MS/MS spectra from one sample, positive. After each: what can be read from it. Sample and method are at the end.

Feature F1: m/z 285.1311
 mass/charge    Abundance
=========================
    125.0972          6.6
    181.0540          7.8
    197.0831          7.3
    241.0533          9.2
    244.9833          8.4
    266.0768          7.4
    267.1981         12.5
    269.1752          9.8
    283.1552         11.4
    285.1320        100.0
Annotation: Tentative composition C12H22NaO6+. This ion alone may not settle the call. RT = 189 s

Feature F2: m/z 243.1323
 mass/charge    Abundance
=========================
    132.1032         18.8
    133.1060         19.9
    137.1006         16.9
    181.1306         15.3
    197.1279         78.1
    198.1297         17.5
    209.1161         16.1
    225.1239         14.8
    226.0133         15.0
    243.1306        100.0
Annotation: Losses from the precursor: CH2O2 to 197.1279. Tentative formulas, best first: C11H19N2O4+ (score 0.42, explains 21%). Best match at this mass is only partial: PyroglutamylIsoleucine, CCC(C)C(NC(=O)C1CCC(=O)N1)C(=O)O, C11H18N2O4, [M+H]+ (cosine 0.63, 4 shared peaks). RT = 154 s

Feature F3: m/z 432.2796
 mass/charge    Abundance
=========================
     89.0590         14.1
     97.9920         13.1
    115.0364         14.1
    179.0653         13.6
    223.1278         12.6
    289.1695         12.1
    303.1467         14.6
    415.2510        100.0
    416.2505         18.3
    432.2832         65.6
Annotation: Losses from the precursor: NH3 to 415.2510. Likely Nonaethylene glycol, OCCOCCOCCOCCOCCOCCOCCOCCOCCO (C18H38O10, [M+NH4]+). This scan alone may not settle the call. RT = 166 s.
Candidates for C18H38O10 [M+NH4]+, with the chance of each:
- Nonaethylene glycol, OCCOCCOCCOCCOCCOCCOCCOCCOCCO: 0.80
- not listed: 0.20

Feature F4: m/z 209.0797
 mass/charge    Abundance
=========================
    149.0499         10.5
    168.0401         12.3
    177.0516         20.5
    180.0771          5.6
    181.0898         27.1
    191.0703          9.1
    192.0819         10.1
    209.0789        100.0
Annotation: Likely formula C11H12O4 ([M+H]+, ion C11H13O4+). RT = 194 s

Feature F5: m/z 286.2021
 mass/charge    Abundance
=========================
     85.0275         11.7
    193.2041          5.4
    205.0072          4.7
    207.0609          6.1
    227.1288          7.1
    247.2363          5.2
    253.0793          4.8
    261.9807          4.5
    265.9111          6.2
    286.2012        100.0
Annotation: Losses from the precursor: C3H9N to 227.1288. Tentative composition C15H28NO4+. This scan alone may not settle the call. RT = 202 s

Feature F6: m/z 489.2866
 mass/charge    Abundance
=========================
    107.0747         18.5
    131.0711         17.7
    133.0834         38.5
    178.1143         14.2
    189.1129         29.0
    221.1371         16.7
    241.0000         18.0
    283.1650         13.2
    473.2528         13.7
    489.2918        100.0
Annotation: Tentative composition C21H45O12+. This scan alone may not settle the call. RT = 166 s

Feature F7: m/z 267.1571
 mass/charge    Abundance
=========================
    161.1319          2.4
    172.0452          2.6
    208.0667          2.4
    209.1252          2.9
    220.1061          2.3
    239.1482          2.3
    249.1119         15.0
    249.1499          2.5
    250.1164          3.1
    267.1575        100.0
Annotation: Composition C15H23O4+; not identified further. This scan alone may not settle the call. RT = 185 s

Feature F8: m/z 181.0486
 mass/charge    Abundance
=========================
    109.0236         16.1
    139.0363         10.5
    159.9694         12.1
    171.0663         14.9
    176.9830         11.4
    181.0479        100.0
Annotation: Composition C9H9O4+; not identified further. This scan alone may not settle the call. RT = 182 s

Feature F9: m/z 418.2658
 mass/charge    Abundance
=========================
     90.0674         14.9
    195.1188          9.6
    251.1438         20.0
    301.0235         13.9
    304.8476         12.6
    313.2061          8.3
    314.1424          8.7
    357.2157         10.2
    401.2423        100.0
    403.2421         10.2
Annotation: Tentative composition C17H40NO10+. This scan alone may not settle the call. RT = 151 s

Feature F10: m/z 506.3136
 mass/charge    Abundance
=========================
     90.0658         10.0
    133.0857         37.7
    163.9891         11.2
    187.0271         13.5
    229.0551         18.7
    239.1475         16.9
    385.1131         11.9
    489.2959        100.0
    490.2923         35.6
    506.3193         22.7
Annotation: Composition C21H48NO12+; not identified further. This scan alone may not settle the call. Much of the strong signal is not assigned to this ion. RT = 164 s

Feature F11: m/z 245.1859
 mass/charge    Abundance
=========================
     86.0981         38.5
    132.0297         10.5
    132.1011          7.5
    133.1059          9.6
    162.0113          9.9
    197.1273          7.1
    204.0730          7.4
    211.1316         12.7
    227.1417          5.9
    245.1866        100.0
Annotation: Main product ions: 197.1273 C10H17N2O2+, 132.1011 C6H14NO2+. Likely formula C12H24N2O3 ([M+H]+, ion C12H25N2O3+). RT = 146 s

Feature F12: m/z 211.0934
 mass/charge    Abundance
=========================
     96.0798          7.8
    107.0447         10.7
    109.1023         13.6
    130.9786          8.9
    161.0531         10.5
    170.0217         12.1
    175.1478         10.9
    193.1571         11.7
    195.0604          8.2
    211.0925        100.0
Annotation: Composition C9H16NaO4+; not identified further. This scan alone may not settle the call. RT = 196 s

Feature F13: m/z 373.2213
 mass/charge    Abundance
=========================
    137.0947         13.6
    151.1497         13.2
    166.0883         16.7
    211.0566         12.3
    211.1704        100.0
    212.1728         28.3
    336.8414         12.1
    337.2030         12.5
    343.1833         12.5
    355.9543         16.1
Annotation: Losses from the precursor: C6H10O5 to 211.1704. Peaks explained: 337.2030 C19H29O5+, 211.1704 C13H23O2+, 137.0947 C9H13O+. Likely formula C19H32O7 ([M+H]+, ion C19H33O7+). RT = 197 s

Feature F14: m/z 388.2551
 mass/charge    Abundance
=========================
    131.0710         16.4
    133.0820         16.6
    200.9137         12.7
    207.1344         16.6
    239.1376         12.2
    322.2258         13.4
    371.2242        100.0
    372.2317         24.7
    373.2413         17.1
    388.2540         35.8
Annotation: Composition C16H38NO9+; not identified further. This scan alone may not settle the call. RT = 158 s

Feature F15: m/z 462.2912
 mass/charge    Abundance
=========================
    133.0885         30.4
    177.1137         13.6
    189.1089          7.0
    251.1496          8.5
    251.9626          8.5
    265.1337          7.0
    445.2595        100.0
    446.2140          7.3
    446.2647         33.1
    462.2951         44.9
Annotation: Tentative composition C19H44NO11+. This scan alone may not settle the call. RT = 159 s

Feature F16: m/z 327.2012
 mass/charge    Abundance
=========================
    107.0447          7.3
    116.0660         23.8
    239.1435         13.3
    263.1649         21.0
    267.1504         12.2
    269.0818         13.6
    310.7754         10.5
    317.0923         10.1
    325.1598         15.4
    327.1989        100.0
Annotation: Composition C14H31O8+; not identified further. This scan alone may not settle the call. RT = 150 s

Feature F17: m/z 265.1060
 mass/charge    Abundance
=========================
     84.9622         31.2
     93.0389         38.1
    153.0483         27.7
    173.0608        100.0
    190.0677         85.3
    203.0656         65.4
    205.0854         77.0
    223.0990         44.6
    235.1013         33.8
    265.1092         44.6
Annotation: Losses from the precursor: C2H4O2 to 205.0854. Composition C14H17O5+; not identified further. This scan alone may not settle the call. Much of the strong signal is not assigned to this ion. RT = 194 s

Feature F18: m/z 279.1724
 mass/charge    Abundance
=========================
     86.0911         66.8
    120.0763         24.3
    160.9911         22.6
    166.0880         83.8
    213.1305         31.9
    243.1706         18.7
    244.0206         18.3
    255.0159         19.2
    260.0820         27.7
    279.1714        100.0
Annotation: Composition C15H23N2O3+; not identified further. This scan alone may not settle the call. Much of the strong signal is not assigned to this ion. RT = 163 s

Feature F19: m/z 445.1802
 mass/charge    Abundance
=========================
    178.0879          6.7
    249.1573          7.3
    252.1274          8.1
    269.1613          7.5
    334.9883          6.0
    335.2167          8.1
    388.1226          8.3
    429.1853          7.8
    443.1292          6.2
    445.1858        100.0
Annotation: Tentative composition C22H30NaO8+. This scan alone may not settle the call. RT = 198 s

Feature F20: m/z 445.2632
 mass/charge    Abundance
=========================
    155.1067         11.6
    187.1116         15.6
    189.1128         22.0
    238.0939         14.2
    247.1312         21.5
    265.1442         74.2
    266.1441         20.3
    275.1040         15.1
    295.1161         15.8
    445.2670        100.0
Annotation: Tentative composition C19H41O11+. This ion alone may not settle the call. Much of the strong signal is not assigned to this ion. RT = 159 s

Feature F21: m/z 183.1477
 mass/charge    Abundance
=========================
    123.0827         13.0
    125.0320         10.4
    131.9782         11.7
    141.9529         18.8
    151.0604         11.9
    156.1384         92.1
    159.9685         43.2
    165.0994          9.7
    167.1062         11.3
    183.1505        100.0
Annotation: Tentative composition C10H19N2O+. This scan alone may not settle the call. RT = 202 s

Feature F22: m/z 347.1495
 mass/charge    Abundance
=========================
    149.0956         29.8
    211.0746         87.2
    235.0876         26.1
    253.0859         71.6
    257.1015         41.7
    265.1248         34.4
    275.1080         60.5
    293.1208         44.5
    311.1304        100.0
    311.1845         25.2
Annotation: Assigned ions: 275.1080 C19H15O2+, 257.1015 C12H17O6+, 253.0859 C16H13O3+, 211.0746 C14H11O2+, 149.0956 C10H13O+. Likely formula C19H22O6 ([M+H]+, ion C19H23O6+). RT = 162 s

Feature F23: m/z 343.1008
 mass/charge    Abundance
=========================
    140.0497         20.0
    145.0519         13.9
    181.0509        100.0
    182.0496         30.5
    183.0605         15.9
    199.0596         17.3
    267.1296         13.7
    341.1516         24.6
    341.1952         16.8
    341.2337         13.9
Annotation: Tentative composition C15H19O9+. This scan alone may not settle the call. Much of the strong signal is not assigned to this ion. RT = 182 s

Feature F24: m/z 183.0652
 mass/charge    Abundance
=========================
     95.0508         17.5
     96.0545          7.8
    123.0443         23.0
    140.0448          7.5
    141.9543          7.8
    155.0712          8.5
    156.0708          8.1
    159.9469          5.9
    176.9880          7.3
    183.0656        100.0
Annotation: Losses from the precursor: CO to 155.0712, C2H4O2 to 123.0443. Fragments: 155.0712 C8H11O3+, 123.0443 C7H7O2+. [M+H]+ of C9H10O4; a weak lead is Syringaldehyde, COc1cc(C=O)cc(OC)c1O or something close to it. RT = 169 s

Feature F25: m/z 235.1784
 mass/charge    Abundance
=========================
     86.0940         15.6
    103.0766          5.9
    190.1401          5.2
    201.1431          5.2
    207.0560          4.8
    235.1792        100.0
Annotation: Tentative composition C14H23N2O+. This scan alone may not settle the call. RT = 153 s

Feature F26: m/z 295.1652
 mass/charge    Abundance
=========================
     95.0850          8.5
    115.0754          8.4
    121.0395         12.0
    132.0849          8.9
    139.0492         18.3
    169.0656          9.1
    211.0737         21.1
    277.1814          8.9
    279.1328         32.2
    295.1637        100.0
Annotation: Likely formula C15H22N2O4 ([M+H]+, ion C15H23N2O4+). This scan alone may not settle the call. RT = 182 s

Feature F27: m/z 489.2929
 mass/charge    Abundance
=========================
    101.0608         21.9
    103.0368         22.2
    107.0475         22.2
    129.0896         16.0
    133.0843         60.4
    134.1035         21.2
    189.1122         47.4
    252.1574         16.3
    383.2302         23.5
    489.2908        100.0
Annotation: Tentative composition C21H45O12+. This scan alone may not settle the call. RT = 165 s

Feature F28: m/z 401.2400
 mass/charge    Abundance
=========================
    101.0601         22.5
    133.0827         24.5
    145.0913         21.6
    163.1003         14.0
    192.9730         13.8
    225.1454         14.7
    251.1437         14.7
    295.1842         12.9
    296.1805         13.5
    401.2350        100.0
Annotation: Tentative composition C17H37O10+. This scan alone may not settle the call. RT = 152 s

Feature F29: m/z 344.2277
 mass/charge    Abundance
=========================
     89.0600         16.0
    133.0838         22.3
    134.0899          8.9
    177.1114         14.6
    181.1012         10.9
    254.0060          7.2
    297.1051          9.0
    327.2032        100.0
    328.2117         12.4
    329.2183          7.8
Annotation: [M+NH4]+ of C14H30O8: heptaethylene glycol, OCCOCCOCCOCCOCCOCCOCCO. This scan alone may not settle the call. RT = 150 s.
Candidates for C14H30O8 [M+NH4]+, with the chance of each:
- heptaethylene glycol, OCCOCCOCCOCCOCCOCCOCCO: 0.90
- not listed: 0.10

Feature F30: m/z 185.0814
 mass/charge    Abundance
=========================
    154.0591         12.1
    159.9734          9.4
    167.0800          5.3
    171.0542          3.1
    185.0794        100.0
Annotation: Composition C9H13O4+; not identified further. This scan alone may not settle the call. RT = 145 s

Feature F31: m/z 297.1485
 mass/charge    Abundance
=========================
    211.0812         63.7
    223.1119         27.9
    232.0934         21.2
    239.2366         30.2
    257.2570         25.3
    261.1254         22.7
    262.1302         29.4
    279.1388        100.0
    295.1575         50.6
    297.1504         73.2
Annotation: Losses from the precursor: H2O to 279.1388. Main product ions: 279.1388 C19H19O2+, 261.1254 C19H17O+, 223.1119 C16H15O+. Likely formula C19H20O3 ([M+H]+, ion C19H21O3+). Much of the strong signal is not assigned to this ion. RT = 181 s

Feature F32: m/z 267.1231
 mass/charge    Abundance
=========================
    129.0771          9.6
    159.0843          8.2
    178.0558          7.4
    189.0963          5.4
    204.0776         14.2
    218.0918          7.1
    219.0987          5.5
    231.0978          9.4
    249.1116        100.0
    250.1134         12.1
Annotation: Losses from the precursor: H2O to 249.1116. Tentative composition C14H19O5+. This scan alone may not settle the call. RT = 174 s

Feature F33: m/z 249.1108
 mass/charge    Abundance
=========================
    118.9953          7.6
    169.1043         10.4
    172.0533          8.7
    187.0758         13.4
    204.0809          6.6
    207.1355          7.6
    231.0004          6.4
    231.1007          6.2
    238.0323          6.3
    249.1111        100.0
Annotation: Losses from the precursor: H2O to 231.1007. Tentative composition C14H17O4+. This scan alone may not settle the call. RT = 174 s

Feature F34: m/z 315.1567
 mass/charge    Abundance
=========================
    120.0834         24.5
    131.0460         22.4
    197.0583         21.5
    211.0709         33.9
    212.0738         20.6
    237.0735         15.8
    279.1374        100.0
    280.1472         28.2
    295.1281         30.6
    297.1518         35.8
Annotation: Composition C19H23O4+; not identified further. This scan alone may not settle the call. Much of the strong signal is not assigned to this ion. RT = 176 s

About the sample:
Source: Homo sapiens
Acquired on: maXis
Preparation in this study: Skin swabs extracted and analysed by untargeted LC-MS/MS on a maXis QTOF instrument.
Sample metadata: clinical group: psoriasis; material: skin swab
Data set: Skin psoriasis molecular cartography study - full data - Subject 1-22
